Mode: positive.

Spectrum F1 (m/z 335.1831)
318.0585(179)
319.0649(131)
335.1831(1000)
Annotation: Ion formula probably C17H28NaO5+. This ion alone may not settle the call. Eluted at 697 s.

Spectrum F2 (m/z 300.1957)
118.0652(28) (C8H8N+)
130.0651(73) (C9H8N+)
144.0806(105) (C10H10N+)
145.0866(17)
158.0602(46) (C10H8NO+)
160.0756(34) (C10H10NO+)
172.0758(138) (C11H10NO+)
173.0835(464) (C11H11NO+•)
174.0894(64)
176.0708(87) (C10H10NO2+)
184.0758(75) (C12H10NO+)
186.0913(95) (C12H12NO+)
187.0977(26)
189.0786(23)
197.0836(22)
198.0913(121) (C13H12NO+)
199.0962(27)
200.1072(78) (C13H14NO+)
202.0860(23) (C12H12NO2+)
212.1070(61) (C14H14NO+)
226.1224(32) (C15H16NO+)
300.1959(1000) (C19H26NO2+ (precursor))
Annotation: [M+H]+ of C19H25NO2; best candidate, uncertain: 1-hydroxy-3-methyl-2-[(E)-non-2-enyl]quinolin-4-one, CCCCCCC=CCc1c(C)c(=O)c2ccccc2n1O. Class: Quinolines and derivatives. (p = 0.58). Eluted at 687 s.
Ranked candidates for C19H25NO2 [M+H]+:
1-hydroxy-3-methyl-2-[(E)-non-2-enyl]quinolin-4-one, CCCCCCC=CCc1c(C)c(=O)c2ccccc2n1O: 0.58
other: 0.42

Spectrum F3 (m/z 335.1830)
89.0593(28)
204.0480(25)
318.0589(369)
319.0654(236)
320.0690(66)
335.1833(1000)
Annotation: Ion formula probably C17H28NaO5+. This ion alone may not settle the call. Eluted at 694 s.

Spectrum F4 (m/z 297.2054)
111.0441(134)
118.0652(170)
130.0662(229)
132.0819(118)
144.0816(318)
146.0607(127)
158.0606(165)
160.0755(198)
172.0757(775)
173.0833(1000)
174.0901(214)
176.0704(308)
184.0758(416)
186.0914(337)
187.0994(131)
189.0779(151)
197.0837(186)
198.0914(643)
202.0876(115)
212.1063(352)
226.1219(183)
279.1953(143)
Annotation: Mass differences fit H2O to 279.1953. Fragments with one fitting formula: 118.0652 C8H8N+, 111.0441 C6H7O2+. No confident formula. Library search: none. Eluted at 690 s.

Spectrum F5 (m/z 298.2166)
118.0657(13)
130.0654(29) (C9H8N+)
144.0812(44) (C10H10N+)
158.0601(29) (C10H8NO+)
159.0682(391) (C10H9NO+•)
160.0736(85)
172.0760(200) (C11H10NO+)
173.0830(161) (C11H11NO+•)
174.0899(29)
176.0706(24)
184.0757(80) (C12H10NO+)
185.0839(31)
186.0916(55) (C12H12NO+)
189.0789(19)
198.0920(98) (C13H12NO+)
199.0987(33)
202.0869(16)
212.1085(37)
226.1232(17) (C15H16NO+)
298.2169(1000) (C20H28NO+ (precursor))
Annotation: Tentatively CCCCCCCCC=CCc1cc(=O)c2ccccc2[nH]1 or a related isomer (C20H27NO, [M+H]+). Class: Quinolines and derivatives. (p = 0.52). Eluted at 700 s.
Ranked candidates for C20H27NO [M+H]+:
CCCCCCCCC=CCc1cc(=O)c2ccccc2[nH]1: 0.52
2-[(E)-dec-1-enyl]-1-methylquinolin-4-one, CCCCCCCCC=Cc1cc(=O)c2ccccc2n1C: 0.06
2-octyl-1-prop-1-enylquinolin-4-one, CC=Cn1c(CCCCCCCC)cc(=O)c2ccccc21: 0.04
other: 0.38

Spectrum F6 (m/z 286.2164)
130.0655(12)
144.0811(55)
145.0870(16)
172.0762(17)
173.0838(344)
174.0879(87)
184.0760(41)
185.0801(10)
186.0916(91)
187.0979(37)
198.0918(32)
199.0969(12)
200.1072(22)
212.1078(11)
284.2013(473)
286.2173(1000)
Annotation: [M+H]+ of C19H27NO, probably HMNQ, CCCCCCCCCc1[nH]c2ccccc2c(=O)c1C. Eluted at 692 s.

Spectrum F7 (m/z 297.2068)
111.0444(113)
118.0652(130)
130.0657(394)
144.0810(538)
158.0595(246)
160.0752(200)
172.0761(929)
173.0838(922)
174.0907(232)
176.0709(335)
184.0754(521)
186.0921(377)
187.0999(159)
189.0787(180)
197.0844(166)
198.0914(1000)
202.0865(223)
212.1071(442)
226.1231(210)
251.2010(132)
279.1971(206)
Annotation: Mass differences fit H2O to 279.1971, CH2O2 to 251.2010. Fragments with one fitting formula: 144.0810 C10H10N+, 130.0657 C9H8N+, 118.0652 C8H8N+, 111.0444 C6H7O2+. No confident formula. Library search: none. Eluted at 688 s.

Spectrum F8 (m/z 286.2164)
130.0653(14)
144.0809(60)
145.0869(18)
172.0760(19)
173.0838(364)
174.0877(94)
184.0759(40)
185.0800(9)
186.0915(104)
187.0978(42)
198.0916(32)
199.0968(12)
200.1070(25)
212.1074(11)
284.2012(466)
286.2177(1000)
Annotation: [M+H]+ of C19H27NO, probably HMNQ, CCCCCCCCCc1[nH]c2ccccc2c(=O)c1C. Eluted at 689 s.

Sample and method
Source: Burkholderia thailandensis
MS platform: impact II
Material: bacterial culture extract
Accession: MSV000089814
